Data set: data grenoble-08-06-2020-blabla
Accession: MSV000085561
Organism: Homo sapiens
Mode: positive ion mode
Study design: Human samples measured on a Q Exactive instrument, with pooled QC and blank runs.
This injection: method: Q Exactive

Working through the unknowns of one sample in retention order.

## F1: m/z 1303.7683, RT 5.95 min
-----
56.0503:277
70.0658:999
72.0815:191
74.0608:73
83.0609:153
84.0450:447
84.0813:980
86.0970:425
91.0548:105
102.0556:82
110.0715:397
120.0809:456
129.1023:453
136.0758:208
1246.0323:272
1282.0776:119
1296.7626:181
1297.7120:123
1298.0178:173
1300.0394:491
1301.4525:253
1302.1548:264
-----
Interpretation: By mass alone: 136.0758 C8H10NO+, 129.1023 C6H13N2O+, 120.0809 C8H10N+, 110.0715 C5H8N3+, 102.0556 C4H8NO2+, 91.0548 C7H7+, 86.0970 C5H12N+, 84.0813 C5H10N+, 84.0450 C4H6NO+, 83.0609 C4H7N2+, 72.0815 C4H10N+, 70.0658 C4H8N+. Commonly read as 136.0758 (tyrosine immonium), 120.0809 (phenylalanine immonium), 110.0715 (histidine immonium), though other structures fit. No formula scored well. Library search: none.

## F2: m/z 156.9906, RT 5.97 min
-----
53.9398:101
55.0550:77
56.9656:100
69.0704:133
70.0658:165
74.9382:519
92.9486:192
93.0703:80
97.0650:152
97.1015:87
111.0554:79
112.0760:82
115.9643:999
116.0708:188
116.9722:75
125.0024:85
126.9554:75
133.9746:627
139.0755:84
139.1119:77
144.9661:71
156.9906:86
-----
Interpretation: Reads as inorganic or metal-containing ion.

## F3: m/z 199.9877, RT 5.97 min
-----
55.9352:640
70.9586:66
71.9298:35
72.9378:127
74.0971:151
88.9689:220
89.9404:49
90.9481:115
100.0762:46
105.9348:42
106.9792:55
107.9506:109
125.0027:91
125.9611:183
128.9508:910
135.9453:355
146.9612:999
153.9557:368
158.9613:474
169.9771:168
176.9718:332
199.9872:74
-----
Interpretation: Reads as inorganic or metal-containing ion.

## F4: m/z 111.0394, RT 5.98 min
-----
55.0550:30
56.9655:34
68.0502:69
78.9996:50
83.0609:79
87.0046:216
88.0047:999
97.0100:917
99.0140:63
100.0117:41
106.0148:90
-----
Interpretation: No formula scored well. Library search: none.

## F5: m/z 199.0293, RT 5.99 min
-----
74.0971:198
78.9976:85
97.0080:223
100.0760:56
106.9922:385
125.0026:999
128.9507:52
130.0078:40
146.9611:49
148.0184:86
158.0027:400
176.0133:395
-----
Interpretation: No formula scored well. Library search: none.

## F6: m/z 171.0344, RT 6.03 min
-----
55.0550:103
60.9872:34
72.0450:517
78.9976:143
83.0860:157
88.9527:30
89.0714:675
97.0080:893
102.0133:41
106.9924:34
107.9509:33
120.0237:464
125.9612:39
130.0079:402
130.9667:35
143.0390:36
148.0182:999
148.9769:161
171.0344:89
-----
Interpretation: No formula scored well. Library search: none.

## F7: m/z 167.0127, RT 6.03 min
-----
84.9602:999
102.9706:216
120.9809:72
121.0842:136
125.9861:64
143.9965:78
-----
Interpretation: Reads as inorganic or metal-containing ion.

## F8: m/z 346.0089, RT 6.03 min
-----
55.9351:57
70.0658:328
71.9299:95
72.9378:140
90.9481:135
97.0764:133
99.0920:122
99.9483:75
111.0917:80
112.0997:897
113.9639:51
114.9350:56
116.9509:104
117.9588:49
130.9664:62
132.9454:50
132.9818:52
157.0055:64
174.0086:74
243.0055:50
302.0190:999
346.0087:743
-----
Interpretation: Reads as iron adduct ion (FeC10H14N2O8+).
